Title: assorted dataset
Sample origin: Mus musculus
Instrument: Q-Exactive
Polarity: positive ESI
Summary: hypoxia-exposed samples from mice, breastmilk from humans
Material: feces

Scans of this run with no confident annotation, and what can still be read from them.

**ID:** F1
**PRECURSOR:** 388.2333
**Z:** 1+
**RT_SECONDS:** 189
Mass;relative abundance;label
167.1070;100;C10H15O2+
307.1906;51;C18H27O4+ (CH7NO3 lost)
335.1856;37;C19H27O5+ (2 H2O + NH3 lost)
107.0857;31;C8H11+
289.1802;20;C18H25O3+ (CH9NO4 lost)
353.2479;16;
121.1016;13;C9H13+
308.1941;12;
179.1071;11;C11H15O2+
168.1103;11;
Interpretation: C19H34NO7+; most likely C19H30O7 as [M+NH4]+. No structure assigned.

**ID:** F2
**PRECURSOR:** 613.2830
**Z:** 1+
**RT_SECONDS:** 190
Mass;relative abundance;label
462.2677;100;
126.0223;59;C2H8NO3S+
337.2528;58;
463.2708;33;
480.2782;32;
319.2422;27;
209.1329;21;
227.1432;20;C16H19O+
208.0643;19;C7H14NO4S+
338.2562;16;
Interpretation: [M+NH4]+ of C26H45NO10S2; a weak lead is 3-Sulfocholyltaurine, CC(CCC(=O)NCCS(=O)(=O)O)C1CCC2C3C(O)CC4CC(OS(=O)(=O)O)CCC4(C)C3CC(O)C12C or something close to it. Class: Steroids and steroid derivatives.
Chance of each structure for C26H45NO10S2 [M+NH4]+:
0.28 3-Sulfocholyltaurine, CC(CCC(=O)NCCS(=O)(=O)O)C1CCC2C3C(O)CC4CC(OS(=O)(=O)O)CCC4(C)C3CC(O)C12C
0.14 CC(CCC(=O)NCCS(=O)(=O)O)C1CCC2C3C(OS(=O)(=O)O)CC4CC(O)CCC4(C)C3CC(O)C12C
0.03 CC(CCC(=O)NCCS(=O)(=O)O)C1CCC2C3C(O)CC4CC(O)CCC4(C)C3CC(OS(=O)(=O)O)C12C (in silico)
0.55 none of these

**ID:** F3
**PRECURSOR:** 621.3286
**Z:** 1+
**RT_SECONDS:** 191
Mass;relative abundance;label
373.1761;100;C20H25N2O5+
374.1794;22;
464.2182;21;C26H30N3O5+ (C8H15NO2 lost)
465.2246;21;
466.2329;19;C26H32N3O5+ (C8H13NO2 lost)
299.1393;12;C17H19N2O3+
589.3026;10;C33H41N4O6+ (CH4O lost)
348.2073;9;C22H26N3O+
346.1916;9;C22H24N3O+
496.2443;8;C27H34N3O6+ (C7H11NO lost)
Interpretation: Ion formula probably C34H45N4O7+.

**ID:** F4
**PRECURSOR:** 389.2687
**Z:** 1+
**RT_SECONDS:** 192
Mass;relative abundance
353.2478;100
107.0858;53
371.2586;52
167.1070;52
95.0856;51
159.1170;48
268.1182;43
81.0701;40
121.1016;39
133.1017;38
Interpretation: Losses from the precursor: H2O to 371.2586, 2 H2O to 353.2478. Low-mass fragments fit 159.1170 C12H15+, 133.1017 C10H13+, 121.1016 C9H13+, 107.0858 C8H11+, 95.0856 C7H11+, 81.0701 C6H9+. No formula scored well. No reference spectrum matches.

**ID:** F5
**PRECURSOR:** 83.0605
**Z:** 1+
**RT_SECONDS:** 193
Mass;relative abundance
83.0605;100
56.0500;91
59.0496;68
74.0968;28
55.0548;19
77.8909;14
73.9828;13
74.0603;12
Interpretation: Tentatively Fomepizole, Cc1cn[nH]c1 (C4H6N2, [M+H]+).

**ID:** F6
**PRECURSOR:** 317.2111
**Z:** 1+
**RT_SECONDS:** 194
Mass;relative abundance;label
317.2114;100;C20H29O3+ precursor
166.0866;61;
148.0761;61;
194.0820;42;
237.1309;30;
237.1488;26;C14H21O3+ (C6H8 lost)
107.0858;24;C8H11+
121.1016;20;C9H13+ (C11H16O3 lost)
271.2060;19;C19H27O+ (CH2O2 lost)
273.1602;18;
Interpretation: The ion is C20H29O3+.

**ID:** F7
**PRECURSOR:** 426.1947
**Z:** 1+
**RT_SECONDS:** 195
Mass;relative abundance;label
165.0913;100;C10H13O2+
301.1801;22;C19H25O3+ (C2H7NO3S lost)
203.1075;18;C13H15O2+
283.1696;13;C19H23O2+ (C2H9NO4S lost)
126.0224;12;C2H8NO3S+
166.0946;11;
149.0964;8;C10H13O+
177.0915;8;C11H13O2+
426.1948;7;C21H32NO6S+ precursor
208.0644;7;C7H14NO4S+
Interpretation: C21H32NO6S+; most likely C21H31NO6S as [M+H]+. No structure assigned.

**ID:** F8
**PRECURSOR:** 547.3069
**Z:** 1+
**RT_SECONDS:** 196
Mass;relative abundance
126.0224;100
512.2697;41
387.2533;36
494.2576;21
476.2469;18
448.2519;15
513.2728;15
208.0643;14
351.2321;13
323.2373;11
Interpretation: Losses from the precursor: H2O + NH3 to 512.2697. Formula candidates: C26H47N2O8S+ 0.17. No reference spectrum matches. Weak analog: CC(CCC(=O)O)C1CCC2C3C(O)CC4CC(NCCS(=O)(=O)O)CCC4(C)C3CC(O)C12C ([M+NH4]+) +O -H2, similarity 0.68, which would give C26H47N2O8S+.

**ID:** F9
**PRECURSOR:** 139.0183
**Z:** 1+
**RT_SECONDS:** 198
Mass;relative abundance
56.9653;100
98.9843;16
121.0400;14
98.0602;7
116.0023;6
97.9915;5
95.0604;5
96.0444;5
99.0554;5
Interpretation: Reads as inorganic or metal-containing ion. A better scan would help confirm this.

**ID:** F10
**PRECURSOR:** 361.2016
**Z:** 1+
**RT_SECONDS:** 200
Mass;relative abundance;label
361.2015;100;C21H29O5+ precursor
238.1078;28;
173.0966;20;C12H13O+ (C9H16O4 lost)
161.0963;11;C11H13O+
149.0965;10;C10H13O+
121.0652;10;C8H9O+
151.0758;9;C9H11O2+
163.1120;8;C11H15O+ (C10H14O4 lost)
107.0858;8;C8H11+
343.1909;8;C21H27O4+ (H2O lost)
Interpretation: The ion is C21H29O5+.
Chance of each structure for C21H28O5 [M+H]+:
0.08 CC12OCC3OC4=C5CC=C6CC(O)C(O)CC6(C)C5CCC4(CO1)C32
0.05 CC1OC2C(=O)C3C(CC=C4CC(O)C(O)CC43C)C3C(=O)CC1C23C
0.87 none of these

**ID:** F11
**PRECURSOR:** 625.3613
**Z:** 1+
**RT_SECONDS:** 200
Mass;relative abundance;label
344.1734;100;C19H24N2O4+•
468.2498;94;C26H34N3O5+ (C8H15NO2 lost)
267.1748;82;C19H23O+
166.0867;70;C9H12NO2+
301.1555;62;C17H21N2O3+
164.0708;49;C9H10NO2+
593.3335;34;C33H45N4O6+ (CH4O lost)
182.0819;33;C9H12NO3+
124.0762;31;C7H10NO+
343.1658;30;C19H23N2O4+
Interpretation: C34H49N4O7+; most likely C34H48N4O7 as [M+H]+. No structure assigned. A better scan would help confirm this.

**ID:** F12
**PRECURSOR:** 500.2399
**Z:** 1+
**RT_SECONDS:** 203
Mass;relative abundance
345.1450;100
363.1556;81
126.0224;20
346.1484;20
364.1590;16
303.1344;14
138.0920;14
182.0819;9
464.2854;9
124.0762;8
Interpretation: Low-mass fragments fit 138.0920 C8H12NO+, 124.0762 C7H10NO+. No formula scored well. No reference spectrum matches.

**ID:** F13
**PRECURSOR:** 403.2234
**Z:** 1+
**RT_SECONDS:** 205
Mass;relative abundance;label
278.1392;100;C15H20NO4+ (C7H11NO lost)
180.1025;38;C10H14NO2+
236.1285;33;C13H18NO3+ (C9H13NO2 lost)
279.1426;19;
218.1180;17;C13H16NO2+ (C9H15NO3 lost)
200.1079;13;C13H14NO+
176.1076;12;C11H14NO+
351.2328;8;
303.1710;7;C17H23N2O3+ (C5H8O2 lost)
369.2432;7;
Interpretation: Ion formula probably C22H31N2O5+. This ion alone may not settle the call.

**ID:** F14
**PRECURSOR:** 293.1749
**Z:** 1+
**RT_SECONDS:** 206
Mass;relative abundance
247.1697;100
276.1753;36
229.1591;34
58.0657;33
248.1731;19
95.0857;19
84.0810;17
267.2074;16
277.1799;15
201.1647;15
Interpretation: Losses from the precursor: CH2O2 to 247.1697, CH2O2 + H2O to 229.1591. Low-mass fragments fit 95.0857 C7H11+, 84.0810 C5H10N+, 58.0657 C3H8N+. Commonly read as 84.0810 (lysine or pipecolate immonium), though other structures fit. No formula scored well. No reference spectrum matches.

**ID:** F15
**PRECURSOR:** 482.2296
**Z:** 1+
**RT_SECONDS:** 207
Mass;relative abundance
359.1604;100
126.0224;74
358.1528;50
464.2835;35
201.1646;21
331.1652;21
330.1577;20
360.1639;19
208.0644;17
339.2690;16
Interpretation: No formula scored well. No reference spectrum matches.

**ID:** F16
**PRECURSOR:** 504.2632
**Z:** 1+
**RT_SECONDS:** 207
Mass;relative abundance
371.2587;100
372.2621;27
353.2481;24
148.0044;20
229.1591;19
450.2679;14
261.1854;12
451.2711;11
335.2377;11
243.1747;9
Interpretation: The ion is C24H42NO8S+.

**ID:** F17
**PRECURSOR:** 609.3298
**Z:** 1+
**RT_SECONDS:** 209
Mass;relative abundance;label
180.1025;100;C10H14NO2+
303.1709;40;C17H23N2O3+
124.0762;11;C7H10NO+
181.1059;10;
304.1744;7;
478.2631;4;
Interpretation: C33H45N4O7+; most likely C33H44N4O7 as [M+H]+. No structure assigned. Class: Tetrapyrroles and derivatives.
Chance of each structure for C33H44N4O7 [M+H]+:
0.30 CCC1=C(C)C(Cc2[nH]c(Cc3[nH]c(CC4NC(=O)C(C)=C4CCO)c(C)c3CCC(=O)O)c(CCC(=O)O)c2C)NC1=O
0.04 CC=C1C(=O)NC(Cc2[nH]c(Cc3[nH]c(=CC4NC(=O)C(C)C4CC)c(=CO)c3CCC(=O)O)c(CCC(=O)O)c2C)C1C
0.04 CCC1C(=O)NC(Cc2[nH]c(Cc3[nH]c(C=C4NC(=O)C(C)C4CC)c(C)c3CCC(=O)O)c(CCC(=O)O)c2C)C1=CO
0.62 none of these

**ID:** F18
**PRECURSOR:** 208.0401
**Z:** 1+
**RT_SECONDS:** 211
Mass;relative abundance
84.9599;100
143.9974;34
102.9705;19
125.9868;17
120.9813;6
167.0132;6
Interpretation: Reads as calcium adduct ion (CaC7H10N3O2+).

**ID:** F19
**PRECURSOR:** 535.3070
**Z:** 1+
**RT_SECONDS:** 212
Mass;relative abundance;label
126.0225;100;C2H8NO3S+
85.0286;93;C4H5O2+
535.3073;83;C25H47N2O8S+ precursor
410.2904;53;C23H40NO5+ (C2H7NO3S lost)
121.1017;42;C9H13+
60.0813;42;C3H10N+
249.1854;37;C16H25O2+
144.1025;35;C7H14NO2+
93.0701;19;C7H9+
107.0858;18;C8H11+
Interpretation: C25H47N2O8S+; most likely C25H46N2O8S as [M+H]+. No structure assigned.
Chance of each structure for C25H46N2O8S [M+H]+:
0.18 C[N+](C)(C)CC(CC(=O)[O-])OC(=O)CCCCCCCC=CCCCCCC(=O)NCCS(=O)(=O)O (in silico)
0.82 none of these

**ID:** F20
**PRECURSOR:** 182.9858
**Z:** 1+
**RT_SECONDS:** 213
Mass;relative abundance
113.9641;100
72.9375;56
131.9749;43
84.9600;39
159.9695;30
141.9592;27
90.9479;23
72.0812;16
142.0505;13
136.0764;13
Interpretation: Reads as inorganic or metal-containing ion.

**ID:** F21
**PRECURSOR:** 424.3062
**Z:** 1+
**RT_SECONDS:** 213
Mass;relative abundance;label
371.2587;100;C24H35O3+ (2 H2O + NH3 lost)
353.2480;57;C24H33O2+ (H9NO3 lost)
372.2620;27;
335.2375;19;C24H31O+ (H11NO4 lost)
354.2513;14;
389.2694;12;C24H37O4+ (H2O + NH3 lost)
227.1798;8;C17H23+ (C7H19NO5 lost)
159.1171;7;C12H15+
95.0857;6;C7H11+
211.1488;6;C16H19+
Interpretation: Likely 3-Dehydrocholic acid, CC(CCC(=O)O)C1CCC2C3C(O)CC4CC(=O)CCC4(C)C3CC(O)C12C or a close isomer (C24H38O5, [M+NH4]+). Class: Steroids and steroid derivatives.
Chance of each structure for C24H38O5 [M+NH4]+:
0.39 3-Dehydrocholic acid, CC(CCC(=O)O)C1CCC2C3C(O)CC4CC(=O)CCC4(C)C3CC(O)C12C
0.61 none of these

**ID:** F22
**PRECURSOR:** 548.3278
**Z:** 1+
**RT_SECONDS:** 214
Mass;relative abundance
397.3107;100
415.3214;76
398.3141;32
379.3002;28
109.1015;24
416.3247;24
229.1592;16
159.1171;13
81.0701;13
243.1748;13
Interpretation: C27H50NO8S+; most likely C27H46O8S as [M+NH4]+. No structure assigned.

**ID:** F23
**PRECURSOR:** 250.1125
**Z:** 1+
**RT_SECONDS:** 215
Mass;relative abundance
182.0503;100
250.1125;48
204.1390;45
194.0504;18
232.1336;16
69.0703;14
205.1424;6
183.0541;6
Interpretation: Losses from the precursor: C4H8 to 194.0504, C5H8 to 182.0503. Low-mass fragments fit 69.0703 C5H9+. No formula scored well. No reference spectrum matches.

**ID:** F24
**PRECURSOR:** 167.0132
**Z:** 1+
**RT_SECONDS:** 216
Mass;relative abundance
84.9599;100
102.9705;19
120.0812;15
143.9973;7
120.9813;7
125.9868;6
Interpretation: Reads as calcium adduct ion (CaC5H7N2O2+).

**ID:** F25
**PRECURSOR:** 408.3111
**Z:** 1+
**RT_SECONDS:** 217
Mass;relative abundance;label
355.2637;100;C24H35O2+ (2 H2O + NH3 lost)
356.2670;30;
373.2742;27;C24H37O3+ (H2O + NH3 lost)
213.1644;11;C16H21+ (C8H21NO4 lost)
159.1171;9;C12H15+
374.2775;8;
107.0858;7;C8H11+
145.1017;7;C11H13+
95.0857;6;C7H11+
119.0860;6;C9H11+
Interpretation: [M+NH4]+ of C24H38O4; a weak lead is 7alpha-hydroxy-3-oxo-5beta-cholan-24-oate, CC(CCC(=O)O)C1CCC2C3C(O)CC4CC(=O)CCC4(C)C3CCC12C or something close to it. Class: Steroids and steroid derivatives.
Chance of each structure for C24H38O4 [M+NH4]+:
0.30 Apocholic acid, CC(CCC(=O)O)C1CCC2=C3CCC4CC(O)CCC4(C)C3CC(O)C21C
0.12 7alpha-hydroxy-3-oxo-5beta-cholan-24-oate, CC(CCC(=O)O)C1CCC2C3C(O)CC4CC(=O)CCC4(C)C3CCC12C
0.58 none of these

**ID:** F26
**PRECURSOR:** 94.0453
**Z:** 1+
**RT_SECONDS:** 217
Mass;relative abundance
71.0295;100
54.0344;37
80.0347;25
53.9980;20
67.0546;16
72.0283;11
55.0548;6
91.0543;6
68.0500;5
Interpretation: No formula scored well. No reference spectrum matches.

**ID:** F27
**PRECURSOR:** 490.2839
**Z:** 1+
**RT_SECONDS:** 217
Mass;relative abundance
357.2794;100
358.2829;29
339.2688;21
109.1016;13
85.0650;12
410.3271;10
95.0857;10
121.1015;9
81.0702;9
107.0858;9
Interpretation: C24H44NO7S+; most likely C24H40O7S as [M+NH4]+. No structure assigned.

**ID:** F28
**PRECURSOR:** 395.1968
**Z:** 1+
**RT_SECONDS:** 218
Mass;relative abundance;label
271.1207;100;C16H17NO3+•
272.1281;65;C16H18NO3+ (C7H9NO lost)
395.1971;40;C23H27N2O4+ precursor
124.0762;16;C7H10NO+
273.1319;11;
226.1230;10;C15H16NO+ (C8H11NO3 lost)
120.0812;7;C8H10N+
212.1076;7;C14H14NO+ (C9H13NO3 lost)
270.1130;5;C16H16NO3+ (C7H11NO lost)
198.0922;5;C13H12NO+ (C10H15NO3 lost)
Interpretation: Ion formula probably C23H27N2O4+.

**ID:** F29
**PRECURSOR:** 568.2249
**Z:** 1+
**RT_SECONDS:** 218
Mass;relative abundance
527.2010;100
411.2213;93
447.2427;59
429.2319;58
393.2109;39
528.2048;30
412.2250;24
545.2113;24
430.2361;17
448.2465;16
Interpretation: No formula scored well. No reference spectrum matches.

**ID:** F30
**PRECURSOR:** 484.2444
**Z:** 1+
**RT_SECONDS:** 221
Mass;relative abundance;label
359.1605;100;C19H23N2O5+ (C7H11NO lost)
360.1640;26;
345.1449;15;C18H21N2O5+ (C8H13NO lost)
484.2442;4;C26H34N3O6+ precursor
Interpretation: C26H34N3O6+; most likely C26H33N3O6 as [M+H]+. No structure assigned. A better scan would help confirm this.
